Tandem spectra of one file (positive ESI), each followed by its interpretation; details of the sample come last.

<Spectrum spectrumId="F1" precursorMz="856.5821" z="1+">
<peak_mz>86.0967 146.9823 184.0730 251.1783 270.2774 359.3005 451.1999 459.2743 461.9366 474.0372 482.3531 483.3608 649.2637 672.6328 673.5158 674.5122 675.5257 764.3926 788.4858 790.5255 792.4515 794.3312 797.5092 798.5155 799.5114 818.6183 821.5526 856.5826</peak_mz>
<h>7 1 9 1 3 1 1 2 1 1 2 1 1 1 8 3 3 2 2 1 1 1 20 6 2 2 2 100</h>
<ann>"C5H12N+" "C2H5NaO4P+" "" "C19H23+" "C17H36NO+" "" "" "" "" "" "" "" "" "" "" "" "" "" "" "" "" "" "C45H75NaO8P+ (C3H9N lost)" "" "" "" "" "C48H84NNaO8P+ (precursor)"</ann>
</Spectrum>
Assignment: Likely formula C48H84NO8P ([M+Na]+, ion C48H84NNaO8P+). Retention time: 14.5 min.

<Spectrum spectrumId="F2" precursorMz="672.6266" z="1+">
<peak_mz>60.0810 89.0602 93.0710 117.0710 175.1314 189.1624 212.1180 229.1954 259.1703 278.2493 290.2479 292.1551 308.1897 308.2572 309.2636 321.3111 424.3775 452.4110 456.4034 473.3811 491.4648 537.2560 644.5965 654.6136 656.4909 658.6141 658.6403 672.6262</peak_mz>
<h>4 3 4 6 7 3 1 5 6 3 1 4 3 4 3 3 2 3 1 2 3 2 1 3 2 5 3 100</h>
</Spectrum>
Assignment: Composition C42H83NNaO3+; not identified further. Another ion of the same compound would help confirm this. Retention time: 14.1 min.

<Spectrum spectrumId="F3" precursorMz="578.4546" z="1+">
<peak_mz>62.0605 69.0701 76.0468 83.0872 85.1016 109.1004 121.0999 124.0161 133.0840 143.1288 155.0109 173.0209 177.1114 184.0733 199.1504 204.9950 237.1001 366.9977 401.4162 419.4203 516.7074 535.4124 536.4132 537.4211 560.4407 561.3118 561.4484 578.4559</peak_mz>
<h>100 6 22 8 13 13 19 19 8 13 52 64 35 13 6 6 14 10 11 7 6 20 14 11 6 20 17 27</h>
<ann>"C2H8NO+" "C5H9+" "" "" "C6H13+" "C8H13+" "" "C2H7NO3P+" "" "" "C3H8O5P+" "C3H10O6P+" "" "C5H15NO4P+" "" "" "" "" "" "" "" "C29H60O6P+ (C2H5N lost)" "" "" "C31H63NO5P+ (H2O lost)" "" "" "C31H65NO6P+ (precursor)"</ann>
</Spectrum>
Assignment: Tentative composition C31H65NO6P+. Retention time: 14.7 min.

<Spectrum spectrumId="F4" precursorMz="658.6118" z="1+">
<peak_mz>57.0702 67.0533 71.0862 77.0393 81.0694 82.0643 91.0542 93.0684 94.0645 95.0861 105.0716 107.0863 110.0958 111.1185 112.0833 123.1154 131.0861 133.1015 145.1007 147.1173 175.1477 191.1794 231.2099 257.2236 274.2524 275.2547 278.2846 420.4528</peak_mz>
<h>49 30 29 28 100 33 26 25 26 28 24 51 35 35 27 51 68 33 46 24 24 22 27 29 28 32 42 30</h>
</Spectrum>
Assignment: Low-mass fragments fit 147.1173 C11H15+, 145.1007 C11H13+, 133.1015 C10H13+, 131.0861 C10H11+, 110.0958 C7H12N+, 95.0861 C7H11+, 94.0645 C6H8N+, 91.0542 C7H7+, 82.0643 C5H8N+, 81.0694 C6H9+, 77.0393 C6H5+, 71.0862 C5H11+, 67.0533 C5H7+, 57.0702 C4H9+. Possible markers: 91.0542 (benzyl or tropylium). Formula: undetermined. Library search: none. Retention time: 13.7 min.

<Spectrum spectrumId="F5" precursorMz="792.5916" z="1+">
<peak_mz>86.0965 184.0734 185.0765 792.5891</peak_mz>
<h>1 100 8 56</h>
<ann>"" "C5H15NO4P+" "" "C46H83NO7P+ (precursor)"</ann>
</Spectrum>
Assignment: Probably PC O-38:6, C46H82NO7P, as [M+H]+. Retention time: 14.4 min.

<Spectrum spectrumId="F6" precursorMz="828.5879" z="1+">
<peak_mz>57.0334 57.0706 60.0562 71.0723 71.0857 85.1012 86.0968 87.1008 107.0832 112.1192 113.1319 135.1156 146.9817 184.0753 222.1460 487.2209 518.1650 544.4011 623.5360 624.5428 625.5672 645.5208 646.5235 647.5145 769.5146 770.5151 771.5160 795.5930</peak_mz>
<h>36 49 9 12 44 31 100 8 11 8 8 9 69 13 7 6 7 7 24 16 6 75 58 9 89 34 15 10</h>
<ann>"C3H5O+" "C4H9+" "" "" "C5H11+" "C6H13+" "C5H12N+" "" "" "" "C8H17+" "C10H15+" "C2H5NaO4P+" "C12H10NO+" "C11H21NNaO2+" "C25H37NaO6P+" "" "" "" "C36H76NNaO3P+" "" "" "" "" "C44H75NaO7P+ (C3H9N lost)" "" "" ""</ann>
</Spectrum>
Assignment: Tentative composition C47H84NNaO7P+. Retention time: 14.2 min.

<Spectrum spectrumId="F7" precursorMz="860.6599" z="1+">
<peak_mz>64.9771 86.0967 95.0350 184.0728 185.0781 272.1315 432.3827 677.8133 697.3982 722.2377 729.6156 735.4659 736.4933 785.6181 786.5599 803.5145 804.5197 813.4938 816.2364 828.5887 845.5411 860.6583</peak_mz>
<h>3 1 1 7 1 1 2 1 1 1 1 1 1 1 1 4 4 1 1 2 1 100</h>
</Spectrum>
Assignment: Low-mass fragments fit 95.0350 C3H3N4+, 86.0967 C5H12N+. Formula: undetermined. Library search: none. Retention time: 14.6 min.

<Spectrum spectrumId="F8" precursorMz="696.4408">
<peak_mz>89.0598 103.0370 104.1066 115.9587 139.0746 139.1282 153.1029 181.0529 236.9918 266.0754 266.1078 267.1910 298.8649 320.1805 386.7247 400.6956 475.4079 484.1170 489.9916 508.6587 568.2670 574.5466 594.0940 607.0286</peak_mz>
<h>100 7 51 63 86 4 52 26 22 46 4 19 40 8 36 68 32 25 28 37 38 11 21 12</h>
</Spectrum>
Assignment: Tentative composition C30H66NO16+. A better scan would help confirm this. Much of the strong signal is not assigned to this ion. Retention time: 15.3 min.

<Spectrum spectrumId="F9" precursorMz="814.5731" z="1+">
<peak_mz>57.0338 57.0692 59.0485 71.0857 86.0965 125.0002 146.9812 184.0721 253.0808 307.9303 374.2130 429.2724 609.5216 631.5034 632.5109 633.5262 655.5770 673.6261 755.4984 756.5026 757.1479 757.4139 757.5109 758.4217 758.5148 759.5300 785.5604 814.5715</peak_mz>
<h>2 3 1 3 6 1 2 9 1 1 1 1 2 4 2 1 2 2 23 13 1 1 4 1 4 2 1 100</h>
<ann>"C3H5O+" "C4H9+" "C3H7O+" "C5H11+" "C5H12N+" "" "C2H5NaO4P+" "" "" "" "" "C21H43NaO5P+" "" "" "C37H72NNaO3P+" "C43H69O3+" "" "" "C43H73NaO7P+ (C3H9N lost)" "C43H74NaO7P+•" "" "" "C43H75NaO7P+ (C3H7N lost)" "" "" "" "" "C46H82NNaO7P+ (precursor)"</ann>
</Spectrum>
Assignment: Probably PC O-38:6, C46H82NO7P, as [M+Na]+. Retention time: 14.4 min.

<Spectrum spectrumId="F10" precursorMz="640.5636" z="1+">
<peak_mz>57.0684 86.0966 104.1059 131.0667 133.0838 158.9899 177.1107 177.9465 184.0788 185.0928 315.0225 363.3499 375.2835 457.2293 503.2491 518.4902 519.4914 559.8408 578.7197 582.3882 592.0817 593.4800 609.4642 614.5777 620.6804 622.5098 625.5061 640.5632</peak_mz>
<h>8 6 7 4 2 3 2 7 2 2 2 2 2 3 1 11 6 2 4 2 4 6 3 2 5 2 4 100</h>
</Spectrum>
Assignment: Composition C40H75NNaO3+; not identified further. Another ion of the same compound would help confirm this. Retention time: 14.7 min.

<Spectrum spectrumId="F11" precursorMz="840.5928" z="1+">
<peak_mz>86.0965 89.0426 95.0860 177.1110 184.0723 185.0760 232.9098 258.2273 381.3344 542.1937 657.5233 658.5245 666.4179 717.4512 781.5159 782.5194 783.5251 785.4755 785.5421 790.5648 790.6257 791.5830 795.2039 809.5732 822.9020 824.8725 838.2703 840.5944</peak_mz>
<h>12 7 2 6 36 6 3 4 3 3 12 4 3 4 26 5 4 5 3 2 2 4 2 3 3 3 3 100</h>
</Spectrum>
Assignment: Precursor loses C3H9N to 781.5159. Low-mass fragments fit 95.0860 C7H11+, 86.0965 C5H12N+. Formula: undetermined. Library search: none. Retention time: 14.6 min.

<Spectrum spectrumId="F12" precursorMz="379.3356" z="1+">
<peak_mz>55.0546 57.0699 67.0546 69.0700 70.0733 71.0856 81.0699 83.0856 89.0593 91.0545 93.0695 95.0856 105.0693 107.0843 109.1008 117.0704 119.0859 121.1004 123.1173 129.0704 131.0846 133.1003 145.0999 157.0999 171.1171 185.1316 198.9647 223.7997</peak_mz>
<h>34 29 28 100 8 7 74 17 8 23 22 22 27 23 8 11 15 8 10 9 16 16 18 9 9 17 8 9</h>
<ann>"C4H7+" "C4H9+" "C5H7+" "C5H9+" "" "C5H11+" "C6H9+" "C6H11+" "" "C7H7+" "C7H9+" "C7H11+" "C8H9+" "" "C8H13+" "C9H9+" "C9H11+" "C9H13+" "C9H15+" "C10H9+" "C10H11+" "C10H13+" "C11H13+" "C12H13+" "C13H15+" "C14H17+" "" ""</ann>
</Spectrum>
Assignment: Composition C28H43+; not identified further. A better scan would help confirm this. Retention time: 14.8 min.
Chance of each structure: 15% Ergosterol, CC(C)C(C)C=CC(C)C1CCC2C3=CC=C4CC(O)CCC4(C)C3CCC21C as [M+H-H2O]+ | 11% CC(C)C(C)C=CC(C)C1CCC2C3C=CC4=CC=CCC4(C)C3CCC12C as [M+H]+ | 9% ergosta-7,22-diene-3beta,6beta-diol, CC(C)C(C)C=CC(C)C1CCC2C3=CC(O)C4CC(O)CCC4(C)C3CCC21C as [M+H-2H2O]+ | 4% Vitamin D2, C=C1CCC(O)CC1=CC=C1CCCC2(C)C1CCC2C(C)C=CC(C)C(C)C as [M+H-H2O]+ | 61% other

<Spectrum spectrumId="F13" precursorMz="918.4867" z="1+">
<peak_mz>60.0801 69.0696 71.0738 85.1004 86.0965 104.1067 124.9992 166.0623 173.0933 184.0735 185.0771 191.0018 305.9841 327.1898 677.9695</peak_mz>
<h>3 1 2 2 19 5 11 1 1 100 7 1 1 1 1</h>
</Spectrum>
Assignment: Low-mass fragments fit 104.1067 C5H14NO+, 86.0965 C5H12N+. Formula: undetermined. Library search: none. Retention time: 14.7 min.

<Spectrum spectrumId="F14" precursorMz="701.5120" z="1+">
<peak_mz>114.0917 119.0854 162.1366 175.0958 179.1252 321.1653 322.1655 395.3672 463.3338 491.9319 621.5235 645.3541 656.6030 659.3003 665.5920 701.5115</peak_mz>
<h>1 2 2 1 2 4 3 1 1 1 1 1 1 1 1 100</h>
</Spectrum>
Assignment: Low-mass fragments fit 119.0854 C9H11+, 114.0917 C6H12NO+. Formula: undetermined. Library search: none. Retention time: 14.2 min.

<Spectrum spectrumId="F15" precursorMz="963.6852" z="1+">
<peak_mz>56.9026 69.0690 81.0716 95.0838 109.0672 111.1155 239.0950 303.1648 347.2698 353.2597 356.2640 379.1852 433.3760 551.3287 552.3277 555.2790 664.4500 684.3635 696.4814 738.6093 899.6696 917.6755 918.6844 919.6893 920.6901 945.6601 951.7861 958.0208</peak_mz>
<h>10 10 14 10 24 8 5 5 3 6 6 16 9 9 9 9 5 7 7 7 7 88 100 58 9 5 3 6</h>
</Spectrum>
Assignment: Precursor loses CH2O2 to 917.6755. Low-mass fragments fit 69.0690 C5H9+. Formula: undetermined. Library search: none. Retention time: 13.9 min.

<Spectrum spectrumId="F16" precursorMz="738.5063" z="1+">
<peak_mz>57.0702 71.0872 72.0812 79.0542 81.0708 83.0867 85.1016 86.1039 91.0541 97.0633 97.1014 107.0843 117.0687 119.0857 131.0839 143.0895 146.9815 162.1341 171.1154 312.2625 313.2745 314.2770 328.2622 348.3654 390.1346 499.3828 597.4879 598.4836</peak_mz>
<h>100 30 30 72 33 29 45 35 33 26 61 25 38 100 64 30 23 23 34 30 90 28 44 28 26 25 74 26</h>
<ann>"C4H9+" "" "C4H10N+" "C6H7+" "" "" "C6H13+" "" "C7H7+" "" "C7H13+" "" "C9H9+" "C9H11+" "" "" "" "" "" "" "C19H37O3+" "" "C22H34NO+" "" "" "" "C39H65O4+" "C38H64NO4+"</ann>
</Spectrum>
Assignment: Likely formula C41H72NO8P ([M+H]+, ion C41H73NO8P+). Class: Glycerophospholipids. Retention time: 14.3 min.

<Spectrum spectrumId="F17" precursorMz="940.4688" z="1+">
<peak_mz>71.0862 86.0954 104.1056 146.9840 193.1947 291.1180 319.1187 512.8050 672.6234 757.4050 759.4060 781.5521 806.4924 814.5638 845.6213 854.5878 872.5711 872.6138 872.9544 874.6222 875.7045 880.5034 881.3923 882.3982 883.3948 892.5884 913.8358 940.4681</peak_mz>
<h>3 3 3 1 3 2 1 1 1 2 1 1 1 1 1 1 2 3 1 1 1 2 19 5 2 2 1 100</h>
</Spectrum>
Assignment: Precursor loses C3H9N to 881.3923. Low-mass fragments fit 86.0954 C5H12N+, 71.0862 C5H11+. Possible markers: 86.0954 (leucine or isoleucine immonium). Formula: undetermined. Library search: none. Retention time: 14.3 min.

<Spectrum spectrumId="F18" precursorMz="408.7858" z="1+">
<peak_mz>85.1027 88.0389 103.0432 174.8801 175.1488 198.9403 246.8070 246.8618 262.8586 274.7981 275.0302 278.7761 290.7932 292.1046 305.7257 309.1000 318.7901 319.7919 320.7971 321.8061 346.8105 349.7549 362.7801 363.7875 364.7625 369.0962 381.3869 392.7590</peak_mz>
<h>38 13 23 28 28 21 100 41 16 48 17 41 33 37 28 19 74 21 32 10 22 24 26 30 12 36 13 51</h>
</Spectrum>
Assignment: Reads as inorganic or metal-containing ion. Retention time: 15.3 min.

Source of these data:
Sample origin: Tunicata
Acquired on: 6545 Q-TOF LC/MS
Preparation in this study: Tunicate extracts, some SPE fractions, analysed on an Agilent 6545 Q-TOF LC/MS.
Method: Agilent 6545 Q-TOF LC/MS
Material: tunicate
Project: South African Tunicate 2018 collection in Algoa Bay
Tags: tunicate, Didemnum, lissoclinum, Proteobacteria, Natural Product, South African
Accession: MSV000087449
